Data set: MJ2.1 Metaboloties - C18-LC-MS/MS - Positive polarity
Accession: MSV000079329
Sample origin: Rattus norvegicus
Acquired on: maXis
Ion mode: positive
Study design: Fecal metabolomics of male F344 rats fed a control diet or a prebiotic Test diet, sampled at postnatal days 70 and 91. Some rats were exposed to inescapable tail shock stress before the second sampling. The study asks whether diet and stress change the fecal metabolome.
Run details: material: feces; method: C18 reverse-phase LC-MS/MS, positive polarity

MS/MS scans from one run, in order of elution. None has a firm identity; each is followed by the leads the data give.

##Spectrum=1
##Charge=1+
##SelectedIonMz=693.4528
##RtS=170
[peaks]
{59.0497, 8} <C3H7O+>
{87.0442, 8} <C4H7O2+>
{97.1014, 25} <C7H13+>
{125.0962, 26} <C8H13O+>
{189.1118, 19} <C9H17O4+>
{211.0948, 49} <C9H16NaO4+>
{227.1287, 23} <C12H19O4+>
{437.2165, 12} <C21H34NaO8+>
{505.3505, 32}
{693.4517, 100} <C37H66NaO10+ (precursor)>
Tentative composition C37H66NaO10+.

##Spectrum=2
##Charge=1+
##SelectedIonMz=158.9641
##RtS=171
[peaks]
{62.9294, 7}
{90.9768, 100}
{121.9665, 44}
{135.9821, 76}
Likely inorganic or metal-containing ion.

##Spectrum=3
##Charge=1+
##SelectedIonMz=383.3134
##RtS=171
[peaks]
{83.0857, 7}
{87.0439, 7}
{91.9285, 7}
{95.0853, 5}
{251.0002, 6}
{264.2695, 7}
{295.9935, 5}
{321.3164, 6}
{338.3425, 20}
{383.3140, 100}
By mass alone: 95.0853 C7H11+, 87.0439 C4H7O2+, 83.0857 C6H11+. No confident formula. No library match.
